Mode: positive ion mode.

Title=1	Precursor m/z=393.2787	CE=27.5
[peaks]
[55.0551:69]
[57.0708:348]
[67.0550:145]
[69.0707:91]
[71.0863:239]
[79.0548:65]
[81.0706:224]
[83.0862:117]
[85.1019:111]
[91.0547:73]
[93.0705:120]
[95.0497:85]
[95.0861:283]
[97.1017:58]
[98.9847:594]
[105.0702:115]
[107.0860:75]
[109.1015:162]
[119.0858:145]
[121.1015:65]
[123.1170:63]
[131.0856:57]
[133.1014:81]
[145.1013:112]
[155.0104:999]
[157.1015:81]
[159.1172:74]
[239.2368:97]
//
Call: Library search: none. Formula: undetermined. Fragments with one fitting formula: 159.1172 C12H15+, 157.1015 C12H13+, 145.1013 C11H13+, 133.1014 C10H13+, 131.0856 C10H11+, 123.1170 C9H15+, 121.1015 C9H13+, 119.0858 C9H11+, 109.1015 C8H13+, 107.0860 C8H11+, 105.0702 C8H9+, 97.1017 C7H13+, 95.0861 C7H11+, 95.0497 C6H7O+, 93.0705 C7H9+, 91.0547 C7H7+.

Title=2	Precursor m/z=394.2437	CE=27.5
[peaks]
[55.0551:47] "C4H7+"
[56.0502:36]
[67.0550:99] "C5H7+"
[69.0707:69] "C5H9+"
[81.0705:121] "C6H9+"
[83.0862:59] "C6H11+"
[85.0291:117] "C4H5O2+"
[95.0861:304] "C7H11+"
[109.1015:82] "C8H13+"
[151.1485:37]
[168.1748:999] "C11H22N+"
[169.1782:44]
[186.1856:40] "C11H24NO+"
[214.1801:863] "C12H24NO2+"
[215.1838:41]
[232.1907:559] "C12H26NO3+"
//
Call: Ion C18H36NO8+, likely [M+H]+ of C18H35NO8; structure open. (p = 0.82).

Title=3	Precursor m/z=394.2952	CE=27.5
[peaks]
[55.0551:16] "C4H7+"
[67.0550:16] "C5H7+"
[69.0342:15] "C4H5O+"
[69.0707:26] "C5H9+"
[70.0659:43] "C4H8N+"
[79.0550:17] "C6H7+"
[81.0705:32] "C6H9+"
[86.0607:15] "C4H8NO+"
[87.0447:60] "C4H7O2+"
[93.0704:35] "C7H9+"
[95.0861:30] "C7H11+"
[98.0605:82] "C5H8NO+"
[105.0704:20] "C8H9+"
[107.0860:40] "C8H11+"
[116.0709:19] "C5H10NO2+"
[119.0857:31] "C9H11+"
[121.1015:20] "C9H13+"
[133.1014:24] "C10H13+"
[147.1171:20] "C11H15+"
[149.0230:40] "C8H5O3+"
[161.1326:20] "C12H17+"
[162.1271:40] "C11H16N+"
[193.0499:50] "C10H9O4+"
[228.2326:20] "C14H30NO+"
[248.1644:67] "C15H22NO2+"
[250.1807:35] "C15H24NO2+"
[264.1956:39] "C16H26NO2+"
[394.2957:999] "precursor"
//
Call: Best ion formula, uncertain: C23H40NO4+. (p = 0.78).

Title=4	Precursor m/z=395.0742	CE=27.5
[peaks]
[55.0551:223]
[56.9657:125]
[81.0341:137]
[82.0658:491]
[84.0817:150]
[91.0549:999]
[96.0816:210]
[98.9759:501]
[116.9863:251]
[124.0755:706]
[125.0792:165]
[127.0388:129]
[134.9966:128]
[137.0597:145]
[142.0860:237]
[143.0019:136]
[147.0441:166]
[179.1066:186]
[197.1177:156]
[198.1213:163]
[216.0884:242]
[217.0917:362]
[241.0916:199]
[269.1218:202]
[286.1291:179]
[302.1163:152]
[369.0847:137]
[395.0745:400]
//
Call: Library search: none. Formula: undetermined. Fragments with one fitting formula: 142.0860 C7H12NO2+, 127.0388 C6H7O3+, 124.0755 C7H10NO+.

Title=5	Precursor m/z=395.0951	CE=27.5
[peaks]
[161.0598:34] "C10H9O2+"
[203.0525:41] "C6H12NaO6+"
[215.0680:37] "C11H12NaO3+"
[245.0633:152] "C8H14NaO7+"
[289.0529:813] "C9H14NaO9+"
[290.0568:32]
[351.1047:172] "C15H20NaO8+"
[395.0933:999] "precursor"
//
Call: Best ion formula, uncertain: C16H20NaO10+. (p = 0.60).

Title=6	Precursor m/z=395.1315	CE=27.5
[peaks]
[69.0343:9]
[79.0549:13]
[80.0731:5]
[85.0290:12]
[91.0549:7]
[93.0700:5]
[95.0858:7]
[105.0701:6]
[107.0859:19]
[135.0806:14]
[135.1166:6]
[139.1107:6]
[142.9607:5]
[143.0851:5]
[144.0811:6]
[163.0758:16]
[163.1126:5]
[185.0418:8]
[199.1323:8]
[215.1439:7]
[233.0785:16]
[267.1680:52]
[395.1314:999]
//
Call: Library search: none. Formula: undetermined. Losses from the precursor: C6H10O5 to 233.0785. Fragments with one fitting formula: 144.0811 C10H10N+, 143.0851 C11H11+, 135.1166 C10H15+, 135.0806 C9H11O+, 107.0859 C8H11+, 105.0701 C8H9+, 95.0858 C7H11+, 93.0700 C7H9+, 85.0290 C4H5O2+.

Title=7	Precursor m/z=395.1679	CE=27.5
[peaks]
[185.0425:13] "C6H10NaO5+"
[197.1904:6] "C13H25O+"
[233.1549:6]
[395.1673:999] "precursor"
//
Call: Best ion formula, uncertain: C18H28NaO8+. (p = 0.81).

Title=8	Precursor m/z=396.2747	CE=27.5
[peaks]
[57.0708:130] "C4H9+"
[72.0811:99] "C4H10N+"
[81.0704:133] "C6H9+"
[85.1019:125] "C6H13+"
[89.0603:521]
[91.0548:139] "C7H7+"
[119.0856:126] "C9H11+"
[133.0863:229]
[139.0390:97] "C7H7O3+"
[158.9646:88]
[169.0493:272] "C8H9O4+"
[180.9796:107]
[196.9834:97]
[224.1771:104]
[239.1485:500]
[242.9654:101]
[268.7310:90]
[291.9006:102]
[319.2240:96]
[320.7176:89]
[337.2101:103]
[339.6541:90]
[351.2162:999] "C20H31O5+"
[379.3053:108]
//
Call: Best ion formula, uncertain: C22H38NO5+. (p = 0.77).

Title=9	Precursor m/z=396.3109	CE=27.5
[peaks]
[123.0443:983] "C7H7O2+"
[137.0598:49] "C8H9O2+"
[319.2630:999] "C21H35O2+"
[320.2663:83]
[361.2745:41] "C23H37O3+"
//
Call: Best ion formula, uncertain: C23H42NO4+. (p = 0.89).

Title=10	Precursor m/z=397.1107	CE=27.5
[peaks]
[149.0212:13] "C6H6NaO3+"
[185.0425:6] "C6H10NaO5+"
[235.0582:11] "C10H12NaO5+"
[253.0382:5]
[335.8401:5]
[353.0849:17] "C14H18NaO9+"
[397.1113:999] "precursor"
//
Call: [M+Na]+ of C16H22O10; a weak lead is Geniposidic acid, O=C(O)C1=COC(OC2OC(CO)C(O)C(O)C2O)C2C(CO)=CCC12 or something close to it. (p = 0.52).
Chance of each structure for C16H22O10 [M+Na]+: Geniposidic acid, O=C(O)C1=COC(OC2OC(CO)C(O)C(O)C2O)C2C(CO)=CCC12, p=0.52; CC(=O)C1C(OC2OC(CO)C(O)C(O)C2O)OC=C2C(=O)OCCC21, p=0.06; CC12OC1CC1C(C(=O)O)=COC(OC3OC(CO)C(O)C(O)C3O)C12, p=0.03; other, p=0.39

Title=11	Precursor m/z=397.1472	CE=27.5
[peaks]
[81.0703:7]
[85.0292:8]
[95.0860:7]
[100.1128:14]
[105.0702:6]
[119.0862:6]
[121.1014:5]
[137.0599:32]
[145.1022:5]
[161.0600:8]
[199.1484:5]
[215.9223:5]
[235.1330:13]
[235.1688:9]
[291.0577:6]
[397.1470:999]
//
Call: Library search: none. Formula: undetermined. Fragments with one fitting formula: 137.0599 C8H9O2+, 121.1014 C9H13+, 105.0702 C8H9+, 95.0860 C7H11+, 81.0703 C6H9+.

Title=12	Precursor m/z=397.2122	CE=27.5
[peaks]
[69.0342:56] "C4H5O+"
[80.0501:94] "C5H6N+"
[85.0291:132] "C4H5O2+"
[86.0322:40]
[87.0083:51] "C3H3O3+"
[97.0290:73] "C5H5O2+"
[105.0187:67] "C3H5O4+"
[108.0811:63] "C7H10N+"
[110.0968:158] "C7H12N+"
[118.0655:296] "C8H8N+"
[127.0392:86] "C6H7O3+"
[130.0653:76] "C9H8N+"
[137.0834:47]
[138.0550:132] "C7H8NO2+"
[144.0809:183] "C10H10N+"
[146.0602:743] "C9H8NO+"
[166.1228:538] "C10H16NO+"
[170.0603:62] "C11H8NO+"
[188.0708:480] "C11H10NO2+"
[210.1490:865] "C12H20NO2+"
[211.1523:46]
[249.1466:71]
[250.1440:68] "C14H20NO3+"
[268.1540:128] "C14H22NO4+"
[293.1361:113]
[353.1519:87]
[354.2264:43]
[397.2118:999] "precursor"
//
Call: Ion C23H29N2O4+, likely [M+H]+ of C23H28N2O4; structure open. (p = 0.83).

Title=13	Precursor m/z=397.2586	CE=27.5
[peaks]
[55.0551:217] "C4H7+"
[67.0551:318] "C5H7+"
[68.9979:293] "C3HO2+"
[69.0707:207] "C5H9+"
[79.0550:140] "C6H7+"
[81.0706:348] "C6H9+"
[91.0548:512] "C7H7+"
[93.0706:152] "C7H9+"
[95.0861:257] "C7H11+"
[105.0705:103] "C8H9+"
[108.0814:121]
[109.1018:132] "C8H13+"
[111.0446:122] "C6H7O2+"
[113.0236:155] "C5H5O3+"
[115.0394:999] "C5H7O3+"
[117.0701:98] "C9H9+"
[119.0858:122] "C9H11+"
[123.1176:97] "C9H15+"
[131.0855:155] "C10H11+"
[139.0390:364] "C7H7O3+"
[143.0340:886] "C6H7O4+"
[179.0710:129] "C10H11O3+"
[193.0863:164] "C11H13O3+"
[201.1639:404] "C15H21+"
[287.2007:100] "C19H27O2+"
[315.1957:201] "C20H27O3+"
[333.2063:546] "C20H29O4+"
[365.2314:114] "C21H33O5+"
//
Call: Best ion formula, uncertain: C22H37O6+. (p = 0.86).

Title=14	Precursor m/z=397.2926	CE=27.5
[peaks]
[58.0017:13]
[80.0092:13]
[174.0508:13]
[338.9969:17]
[355.2462:59] "C18H36NaO5+"
[397.2923:999] "precursor"
//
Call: Best ion formula, uncertain: C21H42NaO5+. (p = 0.56).

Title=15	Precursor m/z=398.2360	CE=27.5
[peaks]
[55.0549:55] "C4H7+"
[57.0707:50] "C4H9+"
[67.0551:114] "C5H7+"
[69.0706:83] "C5H9+"
[71.0863:37]
[74.0066:66] "C2H4NS+"
[79.0548:39]
[81.0705:348] "C6H9+"
[85.0292:38]
[87.0445:169] "C4H7O2+"
[88.0399:154] "C3H6NO2+"
[88.0763:74] "C4H10NO+"
[93.0704:101] "C7H9+"
[95.0862:154] "C7H11+"
[107.0859:52] "C8H11+"
[109.1016:89] "C8H13+"
[116.0166:41] "C4H6NOS+"
[121.1013:97] "C9H13+"
[123.1170:44] "C9H15+"
[134.0272:35]
[135.0112:471] "C4H7O3S+"
[137.0594:41] "C8H9O2+"
[139.0760:42] "C8H11O2+"
[149.1328:59] "C11H17+"
[167.0706:98] "C9H11O3+"
[176.0376:999] "C6H10NO3S+"
[183.0652:122] "C9H11O4+"
[336.3246:50]
//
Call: Best ion formula, uncertain: C21H36NO4S+. (p = 0.51).

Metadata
Source given for the study: Ardisia japonica
MS platform: Q Exactive
Title: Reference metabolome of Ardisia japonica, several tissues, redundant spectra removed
